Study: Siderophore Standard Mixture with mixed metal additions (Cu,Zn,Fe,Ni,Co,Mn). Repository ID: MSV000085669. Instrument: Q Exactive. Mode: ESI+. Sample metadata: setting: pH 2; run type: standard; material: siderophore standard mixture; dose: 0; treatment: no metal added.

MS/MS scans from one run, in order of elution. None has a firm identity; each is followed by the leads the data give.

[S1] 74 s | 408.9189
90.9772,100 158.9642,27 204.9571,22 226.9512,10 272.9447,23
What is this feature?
Reads as inorganic or metal-containing ion. Confidence 0.80.

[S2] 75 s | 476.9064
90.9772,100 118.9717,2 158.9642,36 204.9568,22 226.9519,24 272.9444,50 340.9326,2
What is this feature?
Reads as inorganic or metal-containing ion. Confidence 0.80.

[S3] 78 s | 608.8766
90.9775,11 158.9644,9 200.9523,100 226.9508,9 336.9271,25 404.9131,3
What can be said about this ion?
Reads as inorganic or metal-containing ion. Confidence 0.80.

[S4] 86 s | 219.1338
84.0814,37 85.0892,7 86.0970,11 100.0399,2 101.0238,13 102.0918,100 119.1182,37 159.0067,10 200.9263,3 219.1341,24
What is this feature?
[M+H]+ of C9H18N2O4; best candidate, uncertain: N-(3-carboxypropanoyl)-N-hydroxycadaverine, NCCCCCN(O)C(=O)CCC(=O)O. Confidence 0.70.
Peak formulas, by exact mass: 84.0814 C5H10N+ | 86.0970 C5H12N+ | 101.0238 C4H5O3+ | 102.0918 C5H12NO+ | 119.1182 C5H15N2O+ | 219.1341 C9H19N2O4+ precursor
Possible structures for C9H18N2O4 [M+H]+ (probability): N-(3-carboxypropanoyl)-N-hydroxycadaverine, NCCCCCN(O)C(=O)CCC(=O)O (70%) | not listed (30%)

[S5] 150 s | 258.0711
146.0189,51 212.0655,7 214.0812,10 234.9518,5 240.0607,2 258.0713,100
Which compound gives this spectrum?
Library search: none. Formula candidates: C12H17ClNOS+, score 0.24; C11H17NO2PS+, score 0.10. Neutral losses: CO2 to 214.0812, CH2O2 to 212.0655.

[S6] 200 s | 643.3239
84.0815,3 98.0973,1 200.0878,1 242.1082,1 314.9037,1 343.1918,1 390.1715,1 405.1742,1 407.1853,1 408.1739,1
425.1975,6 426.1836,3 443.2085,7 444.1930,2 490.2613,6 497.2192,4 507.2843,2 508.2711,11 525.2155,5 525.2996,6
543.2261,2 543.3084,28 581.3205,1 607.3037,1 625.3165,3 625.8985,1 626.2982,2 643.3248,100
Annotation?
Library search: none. No formula scored well. Low-mass fragments fit 84.0815 C5H10N+.

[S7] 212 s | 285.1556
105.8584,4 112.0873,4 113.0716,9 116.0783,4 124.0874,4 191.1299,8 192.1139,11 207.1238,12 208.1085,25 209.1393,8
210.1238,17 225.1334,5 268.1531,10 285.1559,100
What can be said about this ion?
Ion formula probably C12H21N4O4+. Confidence 0.71.
Peak formulas, by exact mass: 112.0873 C5H10N3+ | 113.0716 C5H9N2O+ | 124.0874 C6H10N3+ | 191.1299 C10H15N4+ | 192.1139 C10H14N3O+ | 207.1238 C10H15N4O+ | 208.1085 C10H14N3O2+ | 209.1393 C10H17N4O+ | 210.1238 C10H16N3O2+ | 268.1531 C12H20N4O3+• | 285.1559 C12H21N4O4+ precursor

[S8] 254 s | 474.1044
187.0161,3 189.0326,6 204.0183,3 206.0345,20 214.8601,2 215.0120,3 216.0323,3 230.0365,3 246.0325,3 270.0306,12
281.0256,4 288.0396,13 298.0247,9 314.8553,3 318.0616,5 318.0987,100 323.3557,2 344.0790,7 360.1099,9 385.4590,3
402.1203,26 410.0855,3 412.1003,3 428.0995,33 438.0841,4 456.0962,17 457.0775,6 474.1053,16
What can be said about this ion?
Reads as metal adduct ion. Confidence 0.58.

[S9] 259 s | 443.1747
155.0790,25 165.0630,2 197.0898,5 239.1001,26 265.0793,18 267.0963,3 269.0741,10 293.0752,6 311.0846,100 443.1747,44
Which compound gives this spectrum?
Likely Schizokinen, CC(=O)N(O)CCCNC(=O)CC(O)(CC(=O)NCCCN(O)C(C)=O)C(=O)O (C16H28N4O9, [M+Na]+). Likely class: Fatty Acyls. Confidence 0.72.
Peak formulas, by exact mass: 155.0790 C5H12N2NaO2+ | 197.0898 C7H14N2NaO3+ | 239.1001 C9H16N2NaO4+ | 265.0793 C10H14N2NaO5+ | 293.0752 C11H14N2NaO6+ | 443.1747 C16H28N4NaO9+ precursor
Possible structures for C16H28N4O9 [M+Na]+ (probability): Schizokinen, CC(=O)N(O)CCCNC(=O)CC(O)(CC(=O)NCCCN(O)C(C)=O)C(=O)O (72%) | CC(CCN(O)C=O)NC(=O)CC(O)(CC(=O)NC(C)CCN(O)C=O)C(=O)O (6%) | not listed (22%)

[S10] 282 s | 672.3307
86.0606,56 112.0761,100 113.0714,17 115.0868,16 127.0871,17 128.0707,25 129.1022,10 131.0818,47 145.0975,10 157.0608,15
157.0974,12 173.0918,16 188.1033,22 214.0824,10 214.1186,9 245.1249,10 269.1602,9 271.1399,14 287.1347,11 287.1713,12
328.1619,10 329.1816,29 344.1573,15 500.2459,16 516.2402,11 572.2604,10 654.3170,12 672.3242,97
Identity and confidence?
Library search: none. Formula candidates: C27H46N9O11+, score 0.14. Low-mass fragments fit 173.0918 C7H13N2O3+, 157.0974 C7H13N2O2+, 157.0608 C6H9N2O3+, 145.0975 C6H13N2O2+, 131.0818 C5H11N2O2+, 129.1022 C6H13N2O+, 128.0707 C6H10NO2+, 127.0871 C6H11N2O+, 115.0868 C5H11N2O+, 113.0714 C5H9N2O+, 112.0761 C6H10NO+, 86.0606 C4H8NO+.

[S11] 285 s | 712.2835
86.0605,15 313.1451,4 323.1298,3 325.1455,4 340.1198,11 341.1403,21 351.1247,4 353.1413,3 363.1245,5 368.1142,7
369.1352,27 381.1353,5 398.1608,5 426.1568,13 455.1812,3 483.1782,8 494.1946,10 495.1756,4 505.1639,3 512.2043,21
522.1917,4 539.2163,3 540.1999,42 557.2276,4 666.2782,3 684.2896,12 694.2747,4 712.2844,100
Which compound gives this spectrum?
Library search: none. No formula scored well. Neutral losses: CO to 684.2896. Low-mass fragments fit 86.0605 C4H8NO+.

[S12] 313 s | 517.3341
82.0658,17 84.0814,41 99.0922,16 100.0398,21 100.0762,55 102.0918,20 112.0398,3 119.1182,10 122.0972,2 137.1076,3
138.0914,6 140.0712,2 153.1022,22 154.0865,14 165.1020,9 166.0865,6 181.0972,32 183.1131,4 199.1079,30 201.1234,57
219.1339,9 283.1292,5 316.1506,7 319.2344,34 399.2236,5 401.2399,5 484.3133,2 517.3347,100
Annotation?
Tentatively abloxime / IC202C, NCCCCCN(O)C(=O)CCC(=O)NCCCCCN(O)C(=O)CCC(=O)NCCCCC=NO or a related isomer (C23H44N6O7, [M+H]+). Confidence 0.65.
Peak formulas, by exact mass: 82.0658 C5H8N+ | 84.0814 C5H10N+ | 99.0922 C5H11N2+ | 100.0398 C4H6NO2+ | 100.0762 C5H10NO+ | 102.0918 C5H12NO+ | 112.0398 C5H6NO2+ | 119.1182 C5H15N2O+ | 137.1076 C8H13N2+ | 138.0914 C8H12NO+ | 153.1022 C8H13N2O+ | 154.0865 C8H12NO2+ | 165.1020 C9H13N2O+ | 166.0865 C9H12NO2+ | 181.0972 C9H13N2O2+ | 183.1131 C9H15N2O2+ | 199.1079 C9H15N2O3+ | 201.1234 C9H17N2O3+ | 219.1339 C9H19N2O4+ | 283.1292 C13H19N2O5+ | 316.1506 C13H22N3O6+ | 319.2344 C14H31N4O4+ | 399.2236 C18H31N4O6+ | 401.2399 C18H33N4O6+ | 517.3347 C23H45N6O7+ precursor
Possible structures for C23H44N6O7 [M+H]+ (probability): abloxime / IC202C, NCCCCCN(O)C(=O)CCC(=O)NCCCCCN(O)C(=O)CCC(=O)NCCCCC=NO (21%) | not listed (79%)

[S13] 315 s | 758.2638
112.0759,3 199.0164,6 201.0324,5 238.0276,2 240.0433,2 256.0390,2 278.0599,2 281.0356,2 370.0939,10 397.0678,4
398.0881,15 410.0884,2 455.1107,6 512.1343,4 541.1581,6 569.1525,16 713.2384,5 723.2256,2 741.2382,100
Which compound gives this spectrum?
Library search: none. No formula scored well. Neutral losses: NH3 to 741.2382.

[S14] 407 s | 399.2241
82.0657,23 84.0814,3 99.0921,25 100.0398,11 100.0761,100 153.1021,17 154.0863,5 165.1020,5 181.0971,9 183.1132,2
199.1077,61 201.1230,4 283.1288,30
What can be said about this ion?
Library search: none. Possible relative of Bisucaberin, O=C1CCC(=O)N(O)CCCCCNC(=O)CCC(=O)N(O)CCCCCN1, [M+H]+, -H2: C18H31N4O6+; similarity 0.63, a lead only. Formula candidates: C18H31N4O6+, score 0.50. Low-mass fragments fit 154.0863 C8H12NO2+, 153.1021 C8H13N2O+, 100.0761 C5H10NO+, 100.0398 C4H6NO2+, 99.0921 C5H11N2+, 82.0657 C5H8N+.

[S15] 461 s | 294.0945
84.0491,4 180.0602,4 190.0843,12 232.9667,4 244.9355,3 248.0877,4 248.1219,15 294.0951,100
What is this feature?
Ion formula C12H17NNaO6+; adduct and structure open. This ion alone may not settle the call.

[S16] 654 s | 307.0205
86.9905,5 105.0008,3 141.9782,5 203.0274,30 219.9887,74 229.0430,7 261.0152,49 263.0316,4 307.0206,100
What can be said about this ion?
[M+H]+ of C13H10N2O3S2; best candidate, uncertain: O=C(O)C1CSC(c2csc(-c3ccccc3O)n2)=N1. Likely class: Carboxylic acids and derivatives. Confidence 0.55.
Peak formulas, by exact mass: 86.9905 C3H3OS+ | 141.9782 C5H4NS2+ | 203.0274 C10H7N2OS+ | 219.9887 C10H6NOS2+ | 229.0430 C12H9N2OS+ | 261.0152 C12H9N2OS2+ | 263.0316 C12H11N2OS2+ | 307.0206 C13H11N2O3S2+ precursor
Possible structures for C13H10N2O3S2 [M+H]+ (probability): O=C(O)C1CSC(c2csc(-c3ccccc3O)n2)=N1 (55%) | C=COc1ccc2nc(C3=NC(C(=O)O)CS3)sc2c1 (6%) | O=C(O)C1CSC(C=Cc2nc3ccc(O)cc3s2)=N1 (3%) | not listed (36%)
